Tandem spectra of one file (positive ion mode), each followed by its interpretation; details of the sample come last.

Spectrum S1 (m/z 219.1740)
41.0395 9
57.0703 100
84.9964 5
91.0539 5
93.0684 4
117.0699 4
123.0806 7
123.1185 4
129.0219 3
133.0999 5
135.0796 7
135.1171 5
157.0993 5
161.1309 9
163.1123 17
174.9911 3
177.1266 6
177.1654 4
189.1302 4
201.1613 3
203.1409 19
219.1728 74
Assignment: Tentative composition C15H23O+. This spectrum alone may not be enough to confirm it.
Structure candidates, most likely first: 3,5-Di-tert-butylbenzaldehyde, CC(C)(C)c1cc(C=O)cc(C(C)(C)C)c1 as [M+H]+, p=0.25; 3,5-Di-tert-butyl-4-hydroxybenzyl alcohol, CC(C)(C)c1cc(CO)cc(C(C)(C)C)c1O as [M+H-H2O]+, p=0.06; other, p=0.69
Peak assignments: 41.0395 C3H5+; 57.0703 C4H9+; 91.0539 C7H7+; 117.0699 C9H9+; 123.0806 C8H11O+ (C7H12 lost); 133.0999 C10H13+ (C5H10O lost); 135.0796 C9H11O+ (C6H12 lost); 135.1171 C10H15+ (C5H8O lost); 163.1123 C11H15O+ (C4H8 lost); 177.1266 C12H17O+ (C3H6 lost); 219.1728 precursor

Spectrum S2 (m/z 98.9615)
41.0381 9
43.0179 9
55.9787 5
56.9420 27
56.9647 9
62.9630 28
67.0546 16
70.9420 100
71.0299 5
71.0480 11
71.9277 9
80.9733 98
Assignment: Likely inorganic or metal-containing ion.

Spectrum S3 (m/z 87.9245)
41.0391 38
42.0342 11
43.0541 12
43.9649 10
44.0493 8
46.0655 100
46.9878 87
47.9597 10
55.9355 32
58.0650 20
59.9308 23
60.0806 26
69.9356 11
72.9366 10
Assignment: Unknown.

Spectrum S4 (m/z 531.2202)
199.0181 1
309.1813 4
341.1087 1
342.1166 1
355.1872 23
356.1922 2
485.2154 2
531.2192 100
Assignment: Likely formula C26H36O10 ([M+Na]+, ion C26H36NaO10+).
Peak assignments: 309.1813 C19H26NaO2+; 355.1872 C20H28NaO4+; 485.2154 C25H34NaO8+ (CH2O2 lost); 531.2192 precursor

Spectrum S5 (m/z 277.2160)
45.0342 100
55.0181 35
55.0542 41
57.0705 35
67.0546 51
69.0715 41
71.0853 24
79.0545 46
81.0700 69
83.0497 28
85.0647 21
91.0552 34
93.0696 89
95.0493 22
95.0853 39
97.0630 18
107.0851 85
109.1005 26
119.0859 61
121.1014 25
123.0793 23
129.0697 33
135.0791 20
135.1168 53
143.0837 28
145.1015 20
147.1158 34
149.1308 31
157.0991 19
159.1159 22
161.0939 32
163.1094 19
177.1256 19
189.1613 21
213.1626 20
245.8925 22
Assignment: Likely formula C18H28O2 ([M+H]+, ion C18H29O2+).
Peak assignments: 45.0342 C2H5O+; 55.0181 C3H3O+; 55.0542 C4H7+; 57.0705 C4H9+; 67.0546 C5H7+; 71.0853 C5H11+; 79.0545 C6H7+; 81.0700 C6H9+; 83.0497 C5H7O+; 85.0647 C5H9O+; 93.0696 C7H9+; 95.0493 C6H7O+; 95.0853 C7H11+; 107.0851 C8H11+; 109.1005 C8H13+; 119.0859 C9H11+; 121.1014 C9H13+; 123.0793 C8H11O+; 129.0697 C10H9+; 135.1168 C10H15+; 145.1015 C11H13+; 147.1158 C11H15+; 159.1159 C12H15+; 213.1626 C16H21+ (C2H8O2 lost)

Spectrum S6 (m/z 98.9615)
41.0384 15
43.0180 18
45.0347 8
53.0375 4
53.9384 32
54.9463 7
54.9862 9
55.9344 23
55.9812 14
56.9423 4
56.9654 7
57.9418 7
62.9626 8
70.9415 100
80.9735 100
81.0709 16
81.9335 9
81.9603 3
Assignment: Likely inorganic or metal-containing ion.

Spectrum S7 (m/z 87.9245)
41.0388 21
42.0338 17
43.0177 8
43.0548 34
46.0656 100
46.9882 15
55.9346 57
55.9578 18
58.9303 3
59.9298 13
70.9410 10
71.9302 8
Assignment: Losses from the precursor: CO to 59.9298.

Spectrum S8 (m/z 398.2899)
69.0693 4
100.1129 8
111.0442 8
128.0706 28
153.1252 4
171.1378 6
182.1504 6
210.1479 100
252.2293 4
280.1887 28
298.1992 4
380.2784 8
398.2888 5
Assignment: Tentative composition C22H40NO5+.
Peak assignments: 111.0442 C6H7O2+; 128.0706 C6H10NO2+; 171.1378 C10H19O2+; 210.1479 C12H20NO2+; 380.2784 C22H38NO4+ (H2O lost); 398.2888 precursor

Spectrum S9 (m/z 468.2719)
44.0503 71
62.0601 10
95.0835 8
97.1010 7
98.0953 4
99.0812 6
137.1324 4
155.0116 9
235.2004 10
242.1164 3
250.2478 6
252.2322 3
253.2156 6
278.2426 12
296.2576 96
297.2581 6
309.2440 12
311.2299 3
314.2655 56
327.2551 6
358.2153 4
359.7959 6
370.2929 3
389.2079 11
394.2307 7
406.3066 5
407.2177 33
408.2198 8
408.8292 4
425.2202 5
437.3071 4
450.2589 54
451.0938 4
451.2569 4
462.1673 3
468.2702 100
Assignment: Small ions: 97.1010 C7H13+, 62.0601 C2H8NO+.

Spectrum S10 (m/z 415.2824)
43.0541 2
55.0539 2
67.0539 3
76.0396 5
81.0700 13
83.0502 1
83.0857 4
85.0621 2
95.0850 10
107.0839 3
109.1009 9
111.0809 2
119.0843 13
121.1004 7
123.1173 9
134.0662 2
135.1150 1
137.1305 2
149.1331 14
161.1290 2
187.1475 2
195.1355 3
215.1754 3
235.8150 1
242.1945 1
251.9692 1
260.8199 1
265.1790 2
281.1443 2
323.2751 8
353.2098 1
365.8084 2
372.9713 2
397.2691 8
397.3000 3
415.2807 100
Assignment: Tentative composition C24H40NaO4+.
Peak assignments: 43.0541 C3H7+; 55.0539 C4H7+; 67.0539 C5H7+; 81.0700 C6H9+; 83.0857 C6H11+; 95.0850 C7H11+; 109.1009 C8H13+; 111.0809 C7H11O+; 119.0843 C9H11+; 121.1004 C9H13+; 123.1173 C9H15+; 187.1475 C14H19+; 195.1355 C10H20NaO2+; 265.1790 C16H25O3+; 397.2691 C24H38NaO3+ (H2O lost); 415.2807 precursor

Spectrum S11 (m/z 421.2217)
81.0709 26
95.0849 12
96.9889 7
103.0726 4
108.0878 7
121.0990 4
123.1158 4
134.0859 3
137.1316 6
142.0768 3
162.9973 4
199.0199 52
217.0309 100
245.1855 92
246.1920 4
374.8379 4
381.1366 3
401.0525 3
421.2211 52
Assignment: Tentatively CC(C)=CCCC(C)=CCCC(C)=CCOC1OC(C(=O)O)C(O)C(O)C1O or a related isomer (C21H34O7, [M+Na]+).
Structure candidates for C21H34O7 [M+Na]+, most likely first: CC(C)=CCCC(C)=CCCC(C)=CCOC1OC(C(=O)O)C(O)C(O)C1O, p=0.54; other, p=0.46
Peak assignments: 95.0849 C7H11+; 96.9889 C2H2NaO3+; 123.1158 C9H15+; 137.1316 C10H17+; 199.0199 C6H8NaO6+; 217.0309 C6H10NaO7+; 421.2211 precursor

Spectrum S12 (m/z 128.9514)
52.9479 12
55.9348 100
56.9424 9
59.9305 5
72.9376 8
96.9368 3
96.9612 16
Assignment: Likely inorganic or metal-containing ion.

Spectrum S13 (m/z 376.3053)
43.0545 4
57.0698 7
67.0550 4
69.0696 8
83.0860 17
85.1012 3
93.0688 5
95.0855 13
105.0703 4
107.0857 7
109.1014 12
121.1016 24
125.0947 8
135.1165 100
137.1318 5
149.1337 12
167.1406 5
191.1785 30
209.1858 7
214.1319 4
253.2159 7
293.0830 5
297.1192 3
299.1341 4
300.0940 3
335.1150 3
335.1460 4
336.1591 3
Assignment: Formula candidates: C20H42NO5+, score 0.71. The first would be C20H38O5 as [M+NH4]+. Assuming C20H42NO5+: main product ions: 191.1785 C14H23+, 137.1318 C10H17+, 135.1165 C10H15+, 121.1016 C9H13+, 109.1014 C8H13+, 107.0857 C8H11+, 95.0855 C7H11+, 93.0688 C7H9+, 83.0860 C6H11+, 69.0696 C5H9+, 57.0698 C4H9+.

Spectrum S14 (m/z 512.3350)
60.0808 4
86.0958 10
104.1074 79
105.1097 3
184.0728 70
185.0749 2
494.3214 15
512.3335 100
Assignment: A weak lead: LPC 16:0;O, C24H50NO8P, [M+H]+.
Peak assignments: 60.0808 C3H10N+; 86.0958 C5H12N+; 104.1074 C5H14NO+; 184.0728 C5H15NO4P+; 494.3214 C24H49NO7P+ (H2O lost); 512.3335 precursor

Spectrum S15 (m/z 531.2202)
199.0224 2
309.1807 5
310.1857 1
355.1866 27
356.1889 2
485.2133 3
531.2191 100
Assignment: Likely formula C26H36O10 ([M+Na]+, ion C26H36NaO10+).
Peak assignments: 199.0224 C8H7O6+; 309.1807 C19H26NaO2+; 355.1866 C20H28NaO4+; 485.2133 C25H34NaO8+ (CH2O2 lost); 531.2191 precursor

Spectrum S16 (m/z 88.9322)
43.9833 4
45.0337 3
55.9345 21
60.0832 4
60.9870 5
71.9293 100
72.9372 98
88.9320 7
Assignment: Likely inorganic or metal-containing ion.

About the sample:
Organism: Homo sapiens
Acquired on: 6545 Q-TOF LC/MS
Title: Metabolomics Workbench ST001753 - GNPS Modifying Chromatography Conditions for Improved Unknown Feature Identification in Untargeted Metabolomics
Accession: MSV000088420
